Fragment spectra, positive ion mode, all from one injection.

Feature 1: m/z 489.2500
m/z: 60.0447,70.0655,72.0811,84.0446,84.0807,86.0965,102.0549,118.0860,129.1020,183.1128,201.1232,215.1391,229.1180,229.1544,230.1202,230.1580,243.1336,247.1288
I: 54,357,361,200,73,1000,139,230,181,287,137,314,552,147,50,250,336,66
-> Small ions: 129.1020 C6H13N2O+, 118.0860 C5H12NO2+, 102.0549 C4H8NO2+, 86.0965 C5H12N+, 84.0807 C5H10N+, 84.0446 C4H6NO+, 72.0811 C4H10N+, 70.0655 C4H8N+, 60.0447 C2H6NO+. No confident formula. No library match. Observed at 113 s.

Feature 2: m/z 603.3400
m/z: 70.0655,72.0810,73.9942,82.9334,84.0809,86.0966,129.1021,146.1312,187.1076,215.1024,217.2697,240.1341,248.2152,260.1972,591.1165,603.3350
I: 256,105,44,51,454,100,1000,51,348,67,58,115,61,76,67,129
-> Small ions: 129.1021 C6H13N2O+, 86.0966 C5H12N+, 84.0809 C5H10N+, 72.0810 C4H10N+, 70.0655 C4H8N+. No confident formula. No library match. Observed at 113 s.

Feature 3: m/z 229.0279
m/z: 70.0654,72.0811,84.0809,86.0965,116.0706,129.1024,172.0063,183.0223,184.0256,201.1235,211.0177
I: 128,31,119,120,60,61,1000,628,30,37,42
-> Likely formula C8H8N2O4S ([M+H]+, ion C8H9N2O4S+). Confidence 0.83. Observed at 113 s.
Peaks:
172.0063 C6H6NO3S+ loss of C2H3NO
183.0223 C7H7N2O2S+ loss of CH2O2
211.0177 C8H7N2O3S+ loss of H2O
Candidates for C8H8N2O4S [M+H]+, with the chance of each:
0.20 CC(=O)c1nc(C(=O)NCC(=O)O)cs1 (in silico)
0.80 other

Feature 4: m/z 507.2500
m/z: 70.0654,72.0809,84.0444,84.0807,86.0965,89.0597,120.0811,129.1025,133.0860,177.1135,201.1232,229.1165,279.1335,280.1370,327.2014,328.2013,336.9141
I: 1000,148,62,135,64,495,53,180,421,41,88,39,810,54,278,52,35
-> Small ions: 133.0860 C6H13O3+, 129.1025 C6H13N2O+, 120.0811 C8H10N+, 89.0597 C4H9O2+, 86.0965 C5H12N+, 84.0807 C5H10N+, 84.0444 C4H6NO+, 72.0809 C4H10N+, 70.0654 C4H8N+. No confident formula. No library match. Observed at 116 s.

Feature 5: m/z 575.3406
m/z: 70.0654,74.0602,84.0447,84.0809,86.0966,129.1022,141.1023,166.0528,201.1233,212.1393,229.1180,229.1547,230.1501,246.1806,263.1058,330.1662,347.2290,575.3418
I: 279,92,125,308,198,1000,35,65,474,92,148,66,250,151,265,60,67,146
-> Small ions: 129.1022 C6H13N2O+, 86.0966 C5H12N+, 84.0809 C5H10N+, 84.0447 C4H6NO+, 74.0602 C3H8NO+, 70.0654 C4H8N+. Tentative formulas, best first: C25H47N6O9+, score 0.16. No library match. Observed at 119 s.

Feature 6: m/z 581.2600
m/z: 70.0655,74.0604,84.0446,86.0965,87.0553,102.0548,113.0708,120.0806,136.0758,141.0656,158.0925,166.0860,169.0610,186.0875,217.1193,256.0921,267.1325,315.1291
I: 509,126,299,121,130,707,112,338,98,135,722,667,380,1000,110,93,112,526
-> Small ions: 169.0610 C7H9N2O3+, 158.0925 C6H12N3O2+, 141.0656 C6H9N2O2+, 136.0758 C8H10NO+, 120.0806 C8H10N+, 113.0708 C5H9N2O+, 102.0548 C4H8NO2+, 87.0553 C3H7N2O+, 86.0965 C5H12N+, 84.0446 C4H6NO+, 74.0604 C3H8NO+, 70.0655 C4H8N+. Tentative formulas, best first: C30H37N4O8+, score 0.14. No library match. Observed at 120 s.

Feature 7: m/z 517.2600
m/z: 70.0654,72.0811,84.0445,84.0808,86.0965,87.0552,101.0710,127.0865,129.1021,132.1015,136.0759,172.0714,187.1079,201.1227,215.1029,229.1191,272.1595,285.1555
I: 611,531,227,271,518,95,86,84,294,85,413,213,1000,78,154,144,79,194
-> Small ions: 172.0714 C6H10N3O3+, 136.0759 C8H10NO+, 129.1021 C6H13N2O+, 127.0865 C6H11N2O+, 101.0710 C4H9N2O+, 87.0552 C3H7N2O+, 86.0965 C5H12N+, 84.0808 C5H10N+, 84.0445 C4H6NO+, 72.0811 C4H10N+, 70.0654 C4H8N+. No confident formula. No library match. Observed at 120 s.

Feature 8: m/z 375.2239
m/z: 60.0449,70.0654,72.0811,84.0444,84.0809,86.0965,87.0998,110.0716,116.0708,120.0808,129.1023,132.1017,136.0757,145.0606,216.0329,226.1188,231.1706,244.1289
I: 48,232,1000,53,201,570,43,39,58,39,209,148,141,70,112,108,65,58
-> Likely formula C16H30N4O6 ([M+H]+, ion C16H31N4O6+). Confidence 0.86. Observed at 123 s.
Peaks:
60.0449 C2H6NO+
70.0654 C4H8N+
72.0811 C4H10N+
84.0444 C4H6NO+
84.0809 C5H10N+
86.0965 C5H12N+
116.0708 C5H10NO2+
129.1023 C6H13N2O+
132.1017 C6H14NO2+
136.0757 C8H10NO+
145.0606 C5H9N2O3+
226.1188 C10H16N3O3+
231.1706 C11H23N2O3+
244.1289 C10H18N3O4+

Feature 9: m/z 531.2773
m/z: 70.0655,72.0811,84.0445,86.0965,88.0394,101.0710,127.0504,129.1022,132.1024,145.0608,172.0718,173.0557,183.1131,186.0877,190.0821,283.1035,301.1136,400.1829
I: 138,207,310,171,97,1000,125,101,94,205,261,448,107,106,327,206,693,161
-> Small ions: 173.0557 C6H9N2O4+, 172.0718 C6H10N3O3+, 145.0608 C5H9N2O3+, 132.1024 C6H14NO2+, 129.1022 C6H13N2O+, 127.0504 C5H7N2O2+, 101.0710 C4H9N2O+, 88.0394 C3H6NO2+, 86.0965 C5H12N+, 84.0445 C4H6NO+, 72.0811 C4H10N+, 70.0655 C4H8N+. No confident formula. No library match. Observed at 124 s.

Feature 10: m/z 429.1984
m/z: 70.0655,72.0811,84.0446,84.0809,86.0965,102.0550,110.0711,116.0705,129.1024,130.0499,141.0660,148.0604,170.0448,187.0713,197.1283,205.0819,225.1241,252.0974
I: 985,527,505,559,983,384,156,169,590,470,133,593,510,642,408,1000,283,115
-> Small ions: 170.0448 C7H8NO4+, 148.0604 C5H10NO4+, 141.0660 C6H9N2O2+, 130.0499 C5H8NO3+, 129.1024 C6H13N2O+, 116.0705 C5H10NO2+, 110.0711 C5H8N3+, 102.0550 C4H8NO2+, 86.0965 C5H12N+, 84.0809 C5H10N+, 84.0446 C4H6NO+, 72.0811 C4H10N+, 70.0655 C4H8N+. Tentative formulas, best first: C18H29N4O8+, score 0.14. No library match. Observed at 127 s.

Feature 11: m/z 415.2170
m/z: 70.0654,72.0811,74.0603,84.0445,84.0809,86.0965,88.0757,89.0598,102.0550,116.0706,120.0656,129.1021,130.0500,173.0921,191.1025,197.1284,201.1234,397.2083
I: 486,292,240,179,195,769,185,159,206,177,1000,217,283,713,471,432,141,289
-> Likely formula C18H30N4O7 ([M+H]+, ion C18H31N4O7+). Class: Polypeptides. Confidence 0.87. Observed at 130 s.
Peaks:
70.0654 C4H8N+
72.0811 C4H10N+
74.0603 C3H8NO+
84.0445 C4H6NO+
84.0809 C5H10N+
86.0965 C5H12N+
88.0757 C4H10NO+
89.0598 C4H9O2+
102.0550 C4H8NO2+
116.0706 C5H10NO2+
120.0656 C4H10NO3+
129.1021 C6H13N2O+
130.0500 C5H8NO3+
173.0921 C7H13N2O3+
191.1025 C7H15N2O4+
197.1284 C10H17N2O2+
201.1234 C9H17N2O3+
397.2083 C18H29N4O6+ loss of H2O

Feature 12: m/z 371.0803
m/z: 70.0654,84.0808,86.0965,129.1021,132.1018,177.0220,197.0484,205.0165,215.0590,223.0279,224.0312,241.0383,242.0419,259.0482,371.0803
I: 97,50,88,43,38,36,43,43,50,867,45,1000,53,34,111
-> Reads as metal adduct ion. Confidence 0.79. Observed at 138 s.

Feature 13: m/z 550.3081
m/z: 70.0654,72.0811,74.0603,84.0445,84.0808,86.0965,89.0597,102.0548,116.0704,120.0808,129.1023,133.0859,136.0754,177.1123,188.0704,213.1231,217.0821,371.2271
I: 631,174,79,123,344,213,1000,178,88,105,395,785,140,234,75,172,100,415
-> Best ion formula, uncertain: C22H48NO14+. A better scan would help confirm this. Confidence 0.86. Observed at 141 s.
Peaks:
89.0597 C4H9O2+
133.0859 C6H13O3+
177.1123 C8H17O4+
188.0704 C11H10NO2+
371.2271 C16H35O9+

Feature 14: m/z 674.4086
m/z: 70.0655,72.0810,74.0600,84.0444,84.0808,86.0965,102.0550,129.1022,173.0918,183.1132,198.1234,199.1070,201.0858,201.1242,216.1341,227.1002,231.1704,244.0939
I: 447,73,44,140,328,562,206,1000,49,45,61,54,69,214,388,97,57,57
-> Small ions: 129.1022 C6H13N2O+, 102.0550 C4H8NO2+, 86.0965 C5H12N+, 84.0808 C5H10N+, 84.0444 C4H6NO+, 72.0810 C4H10N+, 70.0655 C4H8N+. No confident formula. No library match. Observed at 141 s.

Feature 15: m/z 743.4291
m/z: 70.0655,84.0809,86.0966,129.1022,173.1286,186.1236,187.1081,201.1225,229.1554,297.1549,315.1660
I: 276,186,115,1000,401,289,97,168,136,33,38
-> Small ions: 173.1286 C8H17N2O2+, 129.1022 C6H13N2O+, 86.0966 C5H12N+, 84.0809 C5H10N+, 70.0655 C4H8N+. No confident formula. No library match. Observed at 143 s.

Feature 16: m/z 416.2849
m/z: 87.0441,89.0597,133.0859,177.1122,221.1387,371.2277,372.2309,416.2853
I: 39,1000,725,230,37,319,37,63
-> Likely formula C18H38O9 ([M+NH4]+, ion C18H42NO9+). Class: Organooxygen compounds. Confidence 0.84. Observed at 146 s.
Peaks:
89.0597 C4H9O2+
133.0859 C6H13O3+
177.1122 C8H17O4+
371.2277 C16H35O9+ loss of C2H7N
416.2853 precursor
Candidates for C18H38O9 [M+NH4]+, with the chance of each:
0.41 3,6,9,12,15,18,21,24-octaoxahexacosan-1-ol, CCOCCOCCOCCOCCOCCOCCOCCOCCO
0.59 other

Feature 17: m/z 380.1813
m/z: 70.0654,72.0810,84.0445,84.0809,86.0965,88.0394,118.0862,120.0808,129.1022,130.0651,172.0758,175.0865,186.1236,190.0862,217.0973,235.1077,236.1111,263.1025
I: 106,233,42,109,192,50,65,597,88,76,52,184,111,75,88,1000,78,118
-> Tentatively Asp-Phe-Val, CC(C)C(NC(=O)C(Cc1ccccc1)NC(=O)C(N)CC(=O)O)C(=O)O or a related isomer (C18H25N3O6, [M+H]+). Class: Polypeptides. Confidence 0.63. Observed at 146 s.
Peaks:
70.0654 C4H8N+
72.0810 C4H10N+
84.0445 C4H6NO+
84.0809 C5H10N+
86.0965 C5H12N+
88.0394 C3H6NO2+
118.0862 C5H12NO2+
120.0808 C8H10N+
129.1022 C6H13N2O+
130.0651 C9H8N+
172.0758 C11H10NO+
175.0865 C10H11N2O+
186.1236 C8H16N3O2+
190.0862 C11H12NO2+
217.0973 C12H13N2O2+
235.1077 C12H15N2O3+
263.1025 C13H15N2O4+
Candidates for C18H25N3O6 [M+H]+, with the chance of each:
0.63 Asp-Phe-Val, CC(C)C(NC(=O)C(Cc1ccccc1)NC(=O)C(N)CC(=O)O)C(=O)O
0.37 other

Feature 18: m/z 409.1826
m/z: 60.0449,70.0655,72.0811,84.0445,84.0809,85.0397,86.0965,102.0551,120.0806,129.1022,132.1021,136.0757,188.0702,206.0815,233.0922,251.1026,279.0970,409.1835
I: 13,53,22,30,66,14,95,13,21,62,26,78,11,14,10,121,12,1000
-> Small ions: 136.0757 C8H10NO+, 132.1021 C6H14NO2+, 129.1022 C6H13N2O+, 120.0806 C8H10N+, 102.0551 C4H8NO2+, 86.0965 C5H12N+, 85.0397 C3H5N2O+, 84.0809 C5H10N+, 84.0445 C4H6NO+, 72.0811 C4H10N+, 70.0655 C4H8N+, 60.0449 C2H6NO+. Tentative formulas, best first: C17H25N6O6+, score 0.32. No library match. Observed at 147 s.

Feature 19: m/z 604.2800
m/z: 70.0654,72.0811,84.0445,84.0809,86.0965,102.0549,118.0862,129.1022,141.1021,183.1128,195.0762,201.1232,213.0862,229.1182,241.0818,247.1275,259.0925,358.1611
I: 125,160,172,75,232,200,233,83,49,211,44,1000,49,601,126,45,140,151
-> Tentatively CC(C)C(NC(=O)C(N)CCC(=O)O)C(=O)NC(C(=O)NC(CCC(=O)O)C(=O)NC(CCC(=O)O)C(=O)O)C(C)C or a related isomer (C25H41N5O12, [M+H]+). Class: Polypeptides. Confidence 0.52. Observed at 148 s.
Peaks:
70.0654 C4H8N+
72.0811 C4H10N+
84.0445 C4H6NO+
84.0809 C5H10N+
86.0965 C5H12N+
102.0549 C4H8NO2+
118.0862 C5H12NO2+
129.1022 C6H13N2O+
141.1021 C7H13N2O+
183.1128 C9H15N2O2+
195.0762 C9H11N2O3+
201.1232 C9H17N2O3+
213.0862 C9H13N2O4+
229.1182 C10H17N2O4+
241.0818 C10H13N2O5+
259.0925 C10H15N2O6+
358.1611 C15H24N3O7+

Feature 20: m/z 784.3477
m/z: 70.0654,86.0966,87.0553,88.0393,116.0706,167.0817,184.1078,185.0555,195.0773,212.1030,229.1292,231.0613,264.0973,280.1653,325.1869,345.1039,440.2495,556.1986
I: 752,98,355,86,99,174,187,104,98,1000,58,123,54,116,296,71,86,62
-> Small ions: 167.0817 C8H11N2O2+, 116.0706 C5H10NO2+, 88.0393 C3H6NO2+, 87.0553 C3H7N2O+, 86.0966 C5H12N+, 70.0654 C4H8N+. No confident formula. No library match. Observed at 149 s.

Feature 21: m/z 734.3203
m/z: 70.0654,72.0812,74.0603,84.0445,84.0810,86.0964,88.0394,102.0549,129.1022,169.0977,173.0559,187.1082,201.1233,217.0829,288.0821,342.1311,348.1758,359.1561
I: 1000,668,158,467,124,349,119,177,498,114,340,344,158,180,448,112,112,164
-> Small ions: 173.0559 C6H9N2O4+, 169.0977 C8H13N2O2+, 129.1022 C6H13N2O+, 102.0549 C4H8NO2+, 88.0394 C3H6NO2+, 86.0964 C5H12N+, 84.0810 C5H10N+, 84.0445 C4H6NO+, 74.0603 C3H8NO+, 72.0812 C4H10N+, 70.0654 C4H8N+. Tentative formulas, best first: C29H48N7O15+, score 0.10. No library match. Observed at 150 s.

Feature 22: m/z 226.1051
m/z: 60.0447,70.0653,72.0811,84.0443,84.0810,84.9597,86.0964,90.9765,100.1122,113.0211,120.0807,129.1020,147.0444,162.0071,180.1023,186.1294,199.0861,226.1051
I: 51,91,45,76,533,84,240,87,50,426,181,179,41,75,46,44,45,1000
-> Likely formula C9H17NO4 ([M+Na]+, ion C9H17NNaO4+). Class: Carboxylic acids and derivatives. Another ion of the same compound would help confirm this. Confidence 0.90. Observed at 152 s.
Peaks:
60.0447 C2H6NO+
70.0653 C4H8N+
72.0811 C4H10N+
84.0443 C4H6NO+
84.0810 C5H10N+
86.0964 C5H12N+
100.1122 C6H14N+
113.0211 C3H6NaO3+
120.0807 C8H10N+
226.1051 precursor

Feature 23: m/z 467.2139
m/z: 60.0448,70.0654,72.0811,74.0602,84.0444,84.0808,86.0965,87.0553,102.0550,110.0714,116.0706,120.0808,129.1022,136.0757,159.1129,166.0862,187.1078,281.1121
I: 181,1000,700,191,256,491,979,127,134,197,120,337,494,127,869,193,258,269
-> Small ions: 159.1129 C7H15N2O2+, 136.0757 C8H10NO+, 129.1022 C6H13N2O+, 120.0808 C8H10N+, 116.0706 C5H10NO2+, 110.0714 C5H8N3+, 102.0550 C4H8NO2+, 87.0553 C3H7N2O+, 86.0965 C5H12N+, 84.0808 C5H10N+, 84.0444 C4H6NO+, 74.0602 C3H8NO+, 72.0811 C4H10N+, 70.0654 C4H8N+, 60.0448 C2H6NO+. Tentative formulas, best first: C21H31N4O8+, score 0.11; C22H35N4O3S2+, score 0.09. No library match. Observed at 155 s.

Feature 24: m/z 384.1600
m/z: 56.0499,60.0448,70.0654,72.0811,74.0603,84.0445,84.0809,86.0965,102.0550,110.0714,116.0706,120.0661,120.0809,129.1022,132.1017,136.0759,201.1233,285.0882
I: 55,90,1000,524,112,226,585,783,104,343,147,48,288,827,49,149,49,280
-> Small ions: 136.0759 C8H10NO+, 129.1022 C6H13N2O+, 120.0809 C8H10N+, 116.0706 C5H10NO2+, 110.0714 C5H8N3+, 102.0550 C4H8NO2+, 86.0965 C5H12N+, 84.0809 C5H10N+, 84.0445 C4H6NO+, 74.0603 C3H8NO+, 72.0811 C4H10N+, 70.0654 C4H8N+, 60.0448 C2H6NO+, 56.0499 C3H6N+. No confident formula. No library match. Observed at 157 s.

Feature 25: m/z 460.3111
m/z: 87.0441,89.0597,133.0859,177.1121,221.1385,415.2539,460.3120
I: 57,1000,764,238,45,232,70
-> [M+NH4]+ of C20H42O10; best candidate, uncertain: PEG-10EO, CCOCCOCCOCCOCCOCCOCCOCCOCCOCCO. Class: Organooxygen compounds. Confidence 0.55. Observed at 157 s.
Peaks:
87.0441 C4H7O2+
89.0597 C4H9O2+
133.0859 C6H13O3+
177.1121 C8H17O4+
221.1385 C10H21O5+
415.2539 C18H39O10+ loss of C2H7N
460.3120 precursor
Candidates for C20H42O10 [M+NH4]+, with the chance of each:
0.55 PEG-10EO, CCOCCOCCOCCOCCOCCOCCOCCOCCOCCO
0.45 other

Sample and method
Sample origin: Homo sapiens
MS platform: Q Exactive
Preparation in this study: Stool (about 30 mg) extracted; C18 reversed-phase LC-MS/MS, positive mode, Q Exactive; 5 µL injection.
Material: feces
Clinical group: inflammatory bowel disease
Method: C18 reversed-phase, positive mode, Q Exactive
Dataset: SEED - Hyperbaric
Tags: stool
